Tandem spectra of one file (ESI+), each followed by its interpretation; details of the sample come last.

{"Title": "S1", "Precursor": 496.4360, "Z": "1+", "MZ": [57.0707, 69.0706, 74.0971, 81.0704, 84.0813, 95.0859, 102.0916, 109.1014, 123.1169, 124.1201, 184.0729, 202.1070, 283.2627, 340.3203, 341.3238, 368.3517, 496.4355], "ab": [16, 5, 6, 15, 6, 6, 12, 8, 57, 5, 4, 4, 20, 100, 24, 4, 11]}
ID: Ion formula probably C30H58NO4+. RT 13.5 min. CE 30.

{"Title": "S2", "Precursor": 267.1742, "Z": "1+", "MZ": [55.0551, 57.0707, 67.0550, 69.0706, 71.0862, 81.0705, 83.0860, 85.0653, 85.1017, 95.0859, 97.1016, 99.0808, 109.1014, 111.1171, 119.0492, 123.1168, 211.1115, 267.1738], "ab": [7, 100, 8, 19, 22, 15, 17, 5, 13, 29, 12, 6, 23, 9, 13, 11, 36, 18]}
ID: Ion formula probably C19H23O+. Estimated probability 0.59. RT 13.5 min. CE 30.

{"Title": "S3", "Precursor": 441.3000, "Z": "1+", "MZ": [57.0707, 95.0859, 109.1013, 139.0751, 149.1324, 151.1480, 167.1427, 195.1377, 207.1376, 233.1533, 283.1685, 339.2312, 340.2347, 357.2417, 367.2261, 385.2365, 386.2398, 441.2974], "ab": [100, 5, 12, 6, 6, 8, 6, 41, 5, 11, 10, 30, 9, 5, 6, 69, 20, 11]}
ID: C28H41O4+; most likely C28H40O4 as [M+H]+. No structure assigned. Estimated probability 0.82. RT 13.5 min. CE 30.

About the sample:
Sample origin: Cricetulus griseus
Acquired on: Thermo Q Exactive Orbitrap
This injection: material: Golgi membrane from CHO cells; extract: acidified chloroform/methanol (1:2); chromatography: Reversed phase; ACQUITY BEH C8 column (2.1 × 100 mm, 1.7 µm); Golgi membrane sample
Dataset: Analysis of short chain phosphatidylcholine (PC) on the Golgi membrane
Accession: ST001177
